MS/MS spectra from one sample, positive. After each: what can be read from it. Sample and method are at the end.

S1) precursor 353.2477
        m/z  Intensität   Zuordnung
     81.071          29     C6H9+
    107.086          30    C8H11+
    123.081          27   C8H11O+
    145.101          30   C11H13+
    157.101          76 C12H13+ loss of C12H20O2
    159.117          40 C12H15+ loss of C12H18O2
    197.133          28 C15H17+ loss of C9H16O2
    211.149          61 C16H19+ loss of C8H14O2
    271.170          29 C18H23O2+ loss of C6H10
    335.240         100
ID: The ion is C24H33O2+. Confidence 0.99. Observed at 289 s.

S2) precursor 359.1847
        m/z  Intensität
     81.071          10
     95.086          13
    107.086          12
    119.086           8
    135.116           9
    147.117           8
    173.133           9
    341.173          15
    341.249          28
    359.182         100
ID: Small ions: 173.133 C13H17+, 147.117 C11H15+, 119.086 C9H11+, 107.086 C8H11+, 95.086 C7H11+. Observed at 296 s.

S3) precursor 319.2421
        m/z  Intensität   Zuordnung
     95.086           7    C7H11+
    121.101           7 C9H13+ loss of C15H18
    159.117          11 C12H15+ loss of C12H16
    185.133           7 C14H17+ loss of C10H14
    209.133          15 C16H17+ loss of C8H14
    211.148          11 C16H19+ loss of C8H12
    223.148          17 C17H19+ loss of C7H12
    237.164           6 C18H21+ loss of C6H10
    263.180          12 C20H23+ loss of C4H8
    319.242         100 precursor
ID: Best ion formula, uncertain: C24H31+. Confidence 0.77. Observed at 270 s.

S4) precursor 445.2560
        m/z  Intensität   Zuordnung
     75.027          26
     92.053           6
     95.086           4    C7H11+
    107.086           6    C8H11+
    109.102           6    C8H13+
    159.117           8   C12H15+
    335.238           7
    427.245         100 C24H36NaO5+ loss of H2O
    428.248          11
    445.254          32 precursor
ID: Likely formula C24H38O6 ([M+Na]+, ion C24H38NaO6+). Confidence 0.87. Observed at 289 s.

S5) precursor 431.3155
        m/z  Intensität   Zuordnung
     81.070          33     C6H9+
     95.086          53    C7H11+
    109.101          37    C8H13+
    135.116          25   C10H15+
    145.101          27   C11H13+
    147.117          35   C11H15+
    159.117          43   C12H15+
    173.133          27   C13H17+
    255.210          25
    413.306         100 C27H41O3+ loss of H2O
ID: Likely CC(CCCC(CO)C(=O)O)C1CCC2C3C(O)CC4CC(O)CCC4(C)C3CC(O)C12C or a close isomer (C27H46O6, [M+H-2H2O]+). Confidence 0.87. Observed at 287 s.
Chance of each structure for C27H46O6 [M+H-2H2O]+: CC(CCCC(CO)C(=O)O)C1CCC2C3C(O)CC4CC(O)CCC4(C)C3CC(O)C12C, p=31%; CC(CCC(O)C(C)C(=O)O)C1CCC2C3C(O)CC4CC(O)CCC4(C)C3CC(O)C12C, p=7%; CC(CC(O)CC(C)C1CCC2C3C(O)CC4CC(O)CCC4(C)C3CC(O)C12C)C(=O)O, p=4%; other, p=58%

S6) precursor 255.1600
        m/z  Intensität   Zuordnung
     95.086          11 C7H11+ loss of C7H12O4
    109.102          27 C8H13+ loss of C6H10O4
    111.081           9 C7H11O+ loss of C7H12O3
    118.066           9
    130.065          74
    139.075           8 C8H11O2+ loss of C6H12O2
    149.133          17 C11H17+ loss of C3H6O4
    151.149          16 C11H19+ loss of C3H4O4
    159.117          11 C12H15+ loss of C2H8O4
    195.138         100 C12H19O2+ loss of C2H4O2
ID: Best ion formula, uncertain: C14H23O4+. This scan alone may not settle the call. Confidence 0.80. Observed at 286 s.

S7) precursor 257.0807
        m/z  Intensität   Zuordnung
    103.055           3 C8H7+ loss of C7H6O4
    131.049          41 C9H7O+ loss of C6H6O3
    140.068          30
    151.039           2 C8H7O3+ loss of C7H6O
    153.018          59 C7H5O4+ loss of C8H8
    171.029           3
    173.060           4 C11H9O2+ loss of C4H4O2
    257.081         100 precursor
ID: Likely formula C15H12O4 ([M+H]+, ion C15H13O4+). Confidence 0.97. Observed at 301 s.
Chance of each structure for C15H12O4 [M+H]+: O=C1CC(=C2C=CCC=C2)Oc2cc(O)cc(O)c21 (in silico), p=12%; O=C1C=C(O)CC(=O)C1=C(O)C=Cc1ccccc1 (in silico), p=8%; other, p=80%

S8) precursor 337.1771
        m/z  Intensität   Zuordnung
     81.071          15     C6H9+
     95.086          21    C7H11+
    121.102          14    C9H13+
    123.081          18   C8H11O+
    147.117          13 C11H15+ loss of C9H11NaO3
    159.117          27 C12H15+ loss of C8H11NaO3
    173.133          14 C13H17+ loss of C7H9NaO3
    209.133          13 C16H17+ loss of C4H9NaO3
    319.242          42
    337.177         100 precursor
ID: Likely formula C20H26O3 ([M+Na]+, ion C20H26NaO3+). This scan alone may not settle the call. Confidence 0.82. Observed at 276 s.
Chance of each structure for C20H26O3 [M+Na]+: 4-Oxoretinoic acid, CC(C=CC1=C(C)C(=O)CCC1(C)C)=CC=CC(C)=CC(=O)O, p=29%; CC1CC(=O)CC2=CCC3C4CCC(=O)C4(C)CCC3C21C=O, p=6%; other, p=65%

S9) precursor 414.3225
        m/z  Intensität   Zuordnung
     81.071           6     C6H9+
     84.082          22   C5H10N+
     95.086           5    C7H11+
    101.060           6   C5H9O2+
    107.086           4    C8H11+
    112.076          28  C6H10NO+
    130.087         100 C6H12NO2+
    133.102           5   C10H13+
    258.171          16 C13H24NO4+ loss of C10H20O
    414.322          12 precursor
ID: Best ion formula, uncertain: C23H44NO5+. This scan alone may not settle the call. Confidence 0.75. Observed at 294 s.

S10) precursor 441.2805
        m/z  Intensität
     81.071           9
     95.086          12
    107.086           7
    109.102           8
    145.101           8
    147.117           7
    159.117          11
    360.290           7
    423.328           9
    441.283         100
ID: Small ions: 159.117 C12H15+, 145.101 C11H13+, 109.102 C8H13+, 107.086 C8H11+, 95.086 C7H11+, 81.071 C6H9+. Observed at 295 s.

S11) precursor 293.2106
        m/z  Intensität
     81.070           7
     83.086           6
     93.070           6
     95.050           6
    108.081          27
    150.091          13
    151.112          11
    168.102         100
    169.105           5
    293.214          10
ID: The ion is C18H29O3+. Some main peaks are unassigned, so the spectrum may be mixed. Observed at 267 s.

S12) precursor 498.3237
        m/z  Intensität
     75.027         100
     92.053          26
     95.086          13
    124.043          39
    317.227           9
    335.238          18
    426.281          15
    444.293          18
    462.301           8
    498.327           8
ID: Precursor loses 3 H2O to 444.293. Tentative formulas, best first: C27H48NO5S+ (86% of fragment height). The first would be C27H47NO5S as [M+H]+. If C27H48NO5S+: fragment formulas: 444.293 C27H42NO2S+, 335.238 C24H31O+, 317.227 C24H29+, 124.043 C3H10NO2S+, 95.086 C7H11+, 92.053 C3H10NS+, 75.027 C3H7S+. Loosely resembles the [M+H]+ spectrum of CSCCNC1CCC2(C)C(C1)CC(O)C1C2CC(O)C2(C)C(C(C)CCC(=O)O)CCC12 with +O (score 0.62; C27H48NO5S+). Observed at 275 s.

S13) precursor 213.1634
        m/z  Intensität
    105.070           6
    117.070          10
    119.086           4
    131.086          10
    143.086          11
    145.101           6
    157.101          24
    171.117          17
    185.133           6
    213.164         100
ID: Precursor loses C2H4 to 185.133, C3H6 to 171.117, C4H8 to 157.101, C5H8 to 145.101. Small ions: 171.117 C13H15+, 157.101 C12H13+, 145.101 C11H13+, 143.086 C11H11+, 131.086 C10H11+, 119.086 C9H11+, 117.070 C9H9+, 105.070 C8H9+. Observed at 271 s.

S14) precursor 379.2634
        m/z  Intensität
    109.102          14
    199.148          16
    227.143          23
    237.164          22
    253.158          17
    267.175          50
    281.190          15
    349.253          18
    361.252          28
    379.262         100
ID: Small ions: 109.102 C8H13+. Observed at 276 s.

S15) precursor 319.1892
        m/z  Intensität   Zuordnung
     81.070          15     C6H9+
    107.086          19    C8H11+
    109.102          15    C8H13+
    147.117          15 C11H15+ loss of C8H12O4
    165.091          94 C10H13O2+ loss of C9H14O2
    203.107          19 C13H15O2+ loss of C6H12O2
    273.221          26
    283.169          23 C19H23O2+ loss of 2 H2O
    301.180          30 C19H25O3+ loss of H2O
    319.190         100 precursor
ID: Likely formula C19H26O4 ([M+H]+, ion C19H27O4+). Confidence 0.78. Observed at 296 s.
Chance of each structure for C19H26O4 [M+H]+: Cc1c(C)c2c(c(C)c1O)C=CC(C)(CCCC(C)C(=O)O)O2 (in silico), p=12%; other, p=88%

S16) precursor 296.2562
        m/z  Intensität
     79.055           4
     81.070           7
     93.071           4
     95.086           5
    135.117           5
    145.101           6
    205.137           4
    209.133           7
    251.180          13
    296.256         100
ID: The ion is C16H35NNaO2+. This ion alone may not settle the call. Observed at 299 s.

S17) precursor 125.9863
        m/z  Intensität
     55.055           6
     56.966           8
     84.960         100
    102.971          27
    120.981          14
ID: Likely calcium adduct ion: CaC3H4NO2+. Confidence 0.65. Observed at 280 s.

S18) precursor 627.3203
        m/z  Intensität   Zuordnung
    126.092          22  C7H12NO+
    150.091         100  C9H12NO+
    166.069          24  C9H12NS+
    168.048          24 C8H10NOS+
    168.102          20 C9H14NO2+
    210.058          25 C10H12NO2S+
    233.165          15 C14H21N2O+
    275.176          76 C16H23N2O2+
    293.186          36 C16H25N2O3+
    335.143          19
ID: Best ion formula, uncertain: C33H47N4O6S+. Confidence 0.81. Observed at 278 s.

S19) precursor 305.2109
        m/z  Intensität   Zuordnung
     93.070          12     C7H9+
     95.086          20    C7H11+
    107.086          16 C8H11+ loss of C11H18O3
    121.101          14 C9H13+ loss of C10H16O3
    135.117          31 C10H15+ loss of C9H14O3
    147.117          13 C11H15+ loss of C8H14O3
    149.133          50 C11H17+ loss of C8H12O3
    180.102         100
    229.195          32 C17H25+ loss of C2H4O3
    305.210          40 precursor
ID: The ion is C19H29O3+. Confidence 1.00. Observed at 277 s.

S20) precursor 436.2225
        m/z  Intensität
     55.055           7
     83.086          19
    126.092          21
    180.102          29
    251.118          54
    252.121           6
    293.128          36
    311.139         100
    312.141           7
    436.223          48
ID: Tentative formulas, best first: C25H30N3O4+ (77% of fragment height). The first would be C25H29N3O4 as [M+H]+. If C25H30N3O4+: fragment formulas: 311.139 C18H19N2O3+, 293.128 C18H17N2O2+, 251.118 C16H15N2O+, 180.102 C10H14NO2+, 126.092 C7H12NO+, 83.086 C6H11+, 55.055 C4H7+. Observed at 291 s.

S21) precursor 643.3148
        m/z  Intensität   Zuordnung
    126.092          47  C7H12NO+
    150.092          87  C9H12NO+
    164.071          25 C9H10NO2+
    166.068          27  C9H12NS+
    180.101          39
    210.059          23 C10H12NO2S+
    275.175         100 C16H23N2O2+
    335.144          31
    375.138          63 C19H23N2O4S+
    500.220          58
ID: Likely formula C33H46N4O7S ([M+H]+, ion C33H47N4O7S+). Confidence 0.76. Observed at 268 s.

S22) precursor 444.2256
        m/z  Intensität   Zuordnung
    130.065          14    C9H8N+
    148.073          31 C7H11NNaO+
    202.084          87 C10H13NNaO2+
    315.168          38 C16H24N2NaO3+ loss of C9H7N
    316.171           4
    319.142           4 C18H20N2NaO2+ loss of C7H11NO
    327.168          22 C17H24N2NaO3+ loss of C8H7N
    361.291           6
    379.303           4
    444.226         100 precursor
ID: Best ion formula, uncertain: C25H31N3NaO3+. Confidence 0.89. Observed at 292 s.

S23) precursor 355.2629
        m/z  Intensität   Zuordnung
     81.071         100     C6H9+
     95.086          88    C7H11+
    107.086          85    C8H11+
    119.086          80    C9H11+
    133.101          97   C10H13+
    147.118          94   C11H15+
    159.117          80 C12H15+ loss of C12H20O2
    160.121          91
    161.133          86 C12H17+ loss of C12H18O2
    338.257          91
ID: Best ion formula, uncertain: C24H35O2+. Confidence 0.75. Observed at 285 s.

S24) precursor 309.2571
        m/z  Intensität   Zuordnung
     81.070           8     C6H9+
     95.086           8    C7H11+
    145.101           7 C11H13+ loss of C12H20
    147.117           8 C11H15+ loss of C12H18
    159.117          11 C12H15+ loss of C11H18
    161.133          10 C12H17+ loss of C11H16
    199.148          10 C15H19+ loss of C8H14
    213.163           8
    253.195           7 C19H25+ loss of C4H8
    309.257         100 precursor
ID: Best ion formula, uncertain: C23H33+. The call may need more than this one scan. Confidence 0.53. Observed at 271 s.

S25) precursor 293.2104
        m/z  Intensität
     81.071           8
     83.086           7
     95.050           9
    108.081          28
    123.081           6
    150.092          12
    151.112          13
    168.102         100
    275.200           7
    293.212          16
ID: The ion is C18H29O3+. Some main peaks are unassigned, so the spectrum may be mixed. Observed at 300 s.

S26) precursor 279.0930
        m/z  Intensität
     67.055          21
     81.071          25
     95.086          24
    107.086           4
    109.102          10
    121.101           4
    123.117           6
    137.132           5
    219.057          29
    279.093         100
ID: The ion is C18H16OP+. Observed at 288 s.

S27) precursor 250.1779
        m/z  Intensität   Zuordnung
     56.966           7
     81.071           7 C6H9+ loss of C7H16NNaO2
     93.071           7 C7H9+ loss of C6H16NNaO2
     95.086          10 C7H11+ loss of C6H14NNaO2
    105.071           8 C8H9+ loss of C5H16NNaO2
    119.086           7 C9H11+ loss of C4H14NNaO2
    121.101          10 C9H13+ loss of C4H12NNaO2
    209.133          10
    229.002           8
    250.178         100 precursor
ID: The ion is C13H25NNaO2+. This ion alone may not settle the call. Confidence 0.97. Observed at 282 s.

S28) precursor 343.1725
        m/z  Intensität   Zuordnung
    107.086          29    C8H11+
    129.070          20    C10H9+
    135.117          22   C10H15+
    147.118          21 C11H15+ loss of C10H12O2S
    161.133          20 C12H17+ loss of C9H10O2S
    177.074          57 C11H13S+ loss of C10H14O2
    240.232         100
    249.164          43 C19H21+ loss of C2H6O2S
    297.168          63 C20H25S+ loss of CH2O2
    343.171          91 precursor
ID: Best ion formula, uncertain: C21H27O2S+. Confidence 0.58. Observed at 293 s.

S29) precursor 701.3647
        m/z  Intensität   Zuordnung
    137.060           7   C8H9O2+
    337.178          14 C20H26NaO3+
    351.156          30 C20H24NaO4+
    355.187          40
    356.192           8
    369.167         100 C20H26NaO5+
    369.211           8
    370.174           8
    443.725           4
    462.756           4
ID: Best ion formula, uncertain: C40H54NaO9+. Confidence 0.60. Observed at 277 s.

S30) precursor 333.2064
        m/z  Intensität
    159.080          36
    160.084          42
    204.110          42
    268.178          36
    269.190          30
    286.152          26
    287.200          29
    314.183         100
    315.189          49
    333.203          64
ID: Unknown. Observed at 275 s.

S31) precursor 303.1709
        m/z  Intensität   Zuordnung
     81.070           6     C6H9+
     93.070           5     C7H9+
     95.086           7    C7H11+
    107.086           5 C8H11+ loss of C9H12N2O3
    124.076          22 C7H10NO+ loss of C10H13NO2
    159.117           6 C12H15+ loss of C5H8N2O3
    180.102         100 C10H14NO2+ loss of C7H9NO
    181.104           5
    257.190           7
    303.168          35 precursor
ID: Best ion formula, uncertain: C17H23N2O3+. Confidence 0.53. Observed at 288 s.

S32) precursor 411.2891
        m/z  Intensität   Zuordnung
     81.071          15     C6H9+
     95.086          18    C7H11+
    113.097          15   C7H13O+
    145.101          16   C11H13+
    147.117          14   C11H15+
    211.148          16   C16H19+
    253.195          15 C19H25+ loss of C8H14O3
    365.284          14 C26H37O+ loss of CH2O2
    393.278          18
    411.288         100 precursor
ID: The ion is C27H39O3+. Confidence 1.00. Observed at 278 s.

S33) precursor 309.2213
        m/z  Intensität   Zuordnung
     69.071          13     C5H9+
     81.071          13     C6H9+
     93.070          16     C7H9+
    107.086          11    C8H11+
    159.117          15 C12H15+ loss of C10H14O
    185.133          13 C14H17+ loss of C8H12O
    199.148          11 C15H19+ loss of C7H10O
    251.179          29
    291.214          26
    309.221         100 precursor
ID: The ion is C22H29O+. Confidence 0.99. Observed at 281 s.

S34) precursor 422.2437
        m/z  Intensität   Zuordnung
    130.065         100    C9H8N+
    131.069           4
    168.102          31 C9H14NO2+
    180.102          19 C10H14NO2+
    293.186          19 C16H25N2O3+ loss of C9H7N
    405.264          12
ID: Likely formula C25H31N3O3 ([M+H]+, ion C25H32N3O3+). Confidence 0.76. Observed at 293 s.

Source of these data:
Source: Rattus norvegicus
MS platform: Q Exactive
Sample metadata: treatment: control diet; strain: Sprague Dawley; method: C18 reverse phase, positive mode, Q Exactive; time: time point 2; latitude and longitude as deposited: 42.06 N, 87.67 W; material: feces; extract: methanol-water methanol-water (1:1)
Title: ONR Primary - Stool and Plasma
MassIVE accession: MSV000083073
